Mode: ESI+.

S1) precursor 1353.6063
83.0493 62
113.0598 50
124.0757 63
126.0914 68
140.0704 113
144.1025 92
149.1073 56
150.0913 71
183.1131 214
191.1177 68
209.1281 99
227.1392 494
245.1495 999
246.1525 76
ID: Fragments with one fitting formula: 149.1073 C9H13N2+, 144.1025 C7H14NO2+. RT 0.5 min.

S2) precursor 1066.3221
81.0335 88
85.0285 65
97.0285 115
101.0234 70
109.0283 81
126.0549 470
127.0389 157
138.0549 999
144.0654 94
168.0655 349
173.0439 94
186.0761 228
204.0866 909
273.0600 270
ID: Fragments with one fitting formula: 144.0654 C6H10NO3+, 101.0234 C4H5O3+, 85.0285 C4H5O2+. RT 0.5 min.

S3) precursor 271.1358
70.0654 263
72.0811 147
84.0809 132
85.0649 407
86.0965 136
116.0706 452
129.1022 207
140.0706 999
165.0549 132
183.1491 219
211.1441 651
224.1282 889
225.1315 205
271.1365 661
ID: Fragments with one fitting formula: 116.0706 C5H10NO2+, 86.0965 C5H12N+, 70.0654 C4H8N+. Commonly read as 70.0654 (proline immonium), though other structures fit. RT 0.9 min.

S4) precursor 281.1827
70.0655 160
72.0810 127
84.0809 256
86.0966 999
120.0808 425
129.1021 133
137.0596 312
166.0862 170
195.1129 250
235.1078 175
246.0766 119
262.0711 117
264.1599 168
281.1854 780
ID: Tentative formulas, best first: C10H25N4O5+ (score 0.63, explains 75%). The first would be C10H24N4O5 as [M+H]+. If C10H25N4O5+: fragment formulas: 166.0862 C9H12NO2+, 137.0596 C8H9O2+, 129.1021 C6H13N2O+, 120.0808 C8H10N+, 86.0966 C5H12N+, 84.0809 C5H10N+, 72.0810 C4H10N+, 70.0655 C4H8N+. RT 1.3 min.

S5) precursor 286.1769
70.0655 257 C4H8N+
72.0810 55 C4H10N+
84.0810 140 C5H10N+
86.0966 346 C5H12N+
116.0707 999 C5H10NO2+ (loss of C8H14N2O2)
117.0740 58
129.1022 67 C6H13N2O+ (loss of C7H11NO3)
134.0965 89 C9H12N+ (loss of C4H12N2O4)
143.1180 338 C7H15N2O+ (loss of C6H9NO3)
144.1214 39
171.1130 57 C8H15N2O2+ (loss of C5H9NO2)
188.0682 39
197.1284 36
286.1762 40 C13H24N3O4+ (precursor)
ID: [M+H]+ of C13H23N3O4; a weak lead is Ala-Val-Pro, CC(N)C(=O)NC(C(=O)N1CCCC1C(=O)O)C(C)C or something close to it. Likely class: Carboxylic acids and derivatives. RT 1.7 min.
Structure candidates for C13H23N3O4 [M+H]+, most likely first: Ala-Val-Pro, CC(N)C(=O)NC(C(=O)N1CCCC1C(=O)O)C(C)C, p=50%; Val-Ala-Pro, CC(NC(=O)C(N)C(C)C)C(=O)N1CCCC1C(=O)O, p=4%; CC(C)CC(N)C(=O)NCC(=O)N1CCCC1C(=O)O, p=4%; none of these, p=42%

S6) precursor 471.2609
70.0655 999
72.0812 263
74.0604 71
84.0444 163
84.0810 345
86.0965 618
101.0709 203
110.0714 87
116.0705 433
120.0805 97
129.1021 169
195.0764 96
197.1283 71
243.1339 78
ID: Fragments with one fitting formula: 120.0805 C8H10N+, 116.0705 C5H10NO2+, 101.0709 C4H9N2O+, 86.0965 C5H12N+, 84.0810 C5H10N+, 84.0444 C4H6NO+, 74.0604 C3H8NO+, 72.0812 C4H10N+, 70.0655 C4H8N+. Commonly read as 86.0965 (leucine or isoleucine immonium), 84.0810 (lysine or pipecolate immonium), 84.0444 (glutamate or glutamine fragment), though other structures fit. RT 1.7 min.

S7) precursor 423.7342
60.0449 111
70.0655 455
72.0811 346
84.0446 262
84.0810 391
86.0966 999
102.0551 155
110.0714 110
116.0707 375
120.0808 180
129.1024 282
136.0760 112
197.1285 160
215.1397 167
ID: Fragments with one fitting formula: 120.0808 C8H10N+, 116.0707 C5H10NO2+, 102.0551 C4H8NO2+, 86.0966 C5H12N+, 84.0810 C5H10N+, 84.0446 C4H6NO+, 72.0811 C4H10N+, 70.0655 C4H8N+, 60.0449 C2H6NO+. Commonly read as 120.0808 (phenylalanine immonium), 86.0966 (leucine or isoleucine immonium), 84.0810 (lysine or pipecolate immonium), though other structures fit. RT 1.8 min.

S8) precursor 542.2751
70.0655 354 C4H8N+
72.0811 999 C4H10N+
84.0446 157 C4H6NO+
84.0808 136 C5H10N+
86.0966 699 C5H12N+
102.0551 155 C4H8NO2+
116.0709 133 C5H10NO2+
120.0809 108 C8H10N+
129.1024 107 C6H13N2O+
201.1234 370 C9H17N2O3+
229.1181 164 C10H17N2O4+
265.1545 125 C14H21N2O3+
279.1702 122 C15H23N2O3+
295.1657 122 C15H23N2O4+
ID: C25H40N3O10+; most likely C25H39N3O10 as [M+H]+. No structure assigned. Likely class: Carboxylic acids and derivatives. RT 2.3 min.
Structure candidates for C25H39N3O10 [M+H]+, most likely first: CCC(C)C(NC(=O)C(NCC(=O)C(O)C(O)C(O)CO)C(C)O)C(=O)NC(Cc1ccccc1)C(=O)O (in silico), p=17%; none of these, p=83%

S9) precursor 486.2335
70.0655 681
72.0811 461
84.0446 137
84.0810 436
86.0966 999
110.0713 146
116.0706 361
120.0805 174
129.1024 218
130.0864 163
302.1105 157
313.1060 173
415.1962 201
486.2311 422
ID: Fragments with one fitting formula: 120.0805 C8H10N+, 116.0706 C5H10NO2+, 86.0966 C5H12N+, 84.0810 C5H10N+, 84.0446 C4H6NO+, 72.0811 C4H10N+, 70.0655 C4H8N+. Commonly read as 120.0805 (phenylalanine immonium), 86.0966 (leucine or isoleucine immonium), 84.0810 (lysine or pipecolate immonium), though other structures fit. RT 2.3 min.

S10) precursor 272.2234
81.0701 135 C6H9+ (loss of C9H21NO3)
95.0493 105 C6H7O+ (loss of C9H23NO2)
95.0856 150 C7H11+ (loss of C8H19NO3)
107.0493 237 C7H7O+ (loss of C8H23NO2)
123.0441 506 C7H7O2+ (loss of C8H23NO)
151.0391 102
173.1327 163 C13H17+ (loss of C2H13NO3)
179.0342 277
209.1539 117 C13H21O2+ (loss of C2H9NO)
211.1326 103
245.0693 149
254.2115 478 C15H28NO2+ (loss of H2O)
256.1332 274
272.2218 999 C15H30NO3+ (precursor)
ID: Best ion formula, uncertain: C15H30NO3+. RT 2.7 min.

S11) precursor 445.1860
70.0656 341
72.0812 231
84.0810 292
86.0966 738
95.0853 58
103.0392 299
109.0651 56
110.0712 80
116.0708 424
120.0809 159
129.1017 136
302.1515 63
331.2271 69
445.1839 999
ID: Fragments with one fitting formula: 120.0809 C8H10N+, 116.0708 C5H10NO2+, 103.0392 C4H7O3+, 95.0853 C7H11+, 86.0966 C5H12N+, 84.0810 C5H10N+, 72.0812 C4H10N+, 70.0656 C4H8N+. Commonly read as 120.0809 (phenylalanine immonium), 86.0966 (leucine or isoleucine immonium), 84.0810 (lysine or pipecolate immonium), though other structures fit. Tentative formulas, best first: C25H25N4O4+ (score 0.09, explains 93%). RT 2.7 min.

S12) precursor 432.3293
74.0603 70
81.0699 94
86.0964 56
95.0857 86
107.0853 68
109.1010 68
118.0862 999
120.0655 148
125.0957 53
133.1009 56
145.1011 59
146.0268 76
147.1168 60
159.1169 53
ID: Fragments with one fitting formula: 159.1169 C12H15+, 147.1168 C11H15+, 145.1011 C11H13+, 133.1009 C10H13+, 120.0655 C4H10NO3+, 118.0862 C5H12NO2+, 109.1010 C8H13+, 107.0853 C8H11+, 95.0857 C7H11+, 86.0964 C5H12N+, 81.0699 C6H9+, 74.0603 C3H8NO+. Tentative formulas, best first: C23H46NO6+ (score 0.33, explains 95%). RT 3.4 min.

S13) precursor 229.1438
67.0547 73 C5H7+ (loss of C7H14O4)
81.0701 224 C6H9+ (loss of C6H12O4)
91.0543 103 C7H7+ (loss of C5H14O4)
105.0701 172 C8H9+ (loss of C4H12O4)
119.0855 146 C9H11+ (loss of C3H10O4)
121.1011 137 C9H13+ (loss of C3H8O4)
123.1168 211 C9H15+ (loss of C3H6O4)
147.1169 999 C11H15+ (loss of CH6O4)
148.1203 145
157.1013 166 C12H13+ (loss of H8O4)
165.1275 406 C11H17O+ (loss of CH2O2 + H2O)
175.1118 211 C12H15O+ (loss of 3 H2O)
193.1221 76 C12H17O2+ (loss of 2 H2O)
229.1434 927 C12H21O4+ (precursor)
ID: Likely the lipid FA 12:2;O2 (C12H20O4, [M+H]+). RT 3.5 min.

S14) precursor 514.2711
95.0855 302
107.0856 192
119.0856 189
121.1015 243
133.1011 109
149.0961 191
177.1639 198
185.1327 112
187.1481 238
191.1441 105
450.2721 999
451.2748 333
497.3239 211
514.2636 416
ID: Fragments with one fitting formula: 133.1011 C10H13+, 121.1015 C9H13+, 119.0856 C9H11+, 107.0856 C8H11+, 95.0855 C7H11+. RT 4.6 min.

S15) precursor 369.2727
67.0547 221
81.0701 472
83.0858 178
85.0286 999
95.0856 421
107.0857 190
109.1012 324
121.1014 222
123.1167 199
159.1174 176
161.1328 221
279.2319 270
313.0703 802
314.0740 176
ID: Fragments with one fitting formula: 161.1328 C12H17+, 159.1174 C12H15+, 123.1167 C9H15+, 121.1014 C9H13+, 109.1012 C8H13+, 107.0857 C8H11+, 95.0856 C7H11+, 85.0286 C4H5O2+, 83.0858 C6H11+, 81.0701 C6H9+, 67.0547 C5H7+. RT 4.6 min.

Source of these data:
Organism or sample type: Mus musculus
Mass spectrometer: Q Exactive
Study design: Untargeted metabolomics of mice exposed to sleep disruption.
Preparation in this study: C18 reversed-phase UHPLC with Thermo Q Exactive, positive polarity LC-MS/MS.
Treatment: sleep disruption (group not specified)
Strain: C57BL/6N
Method: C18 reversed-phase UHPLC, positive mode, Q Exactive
Study: ONR MouseStudy
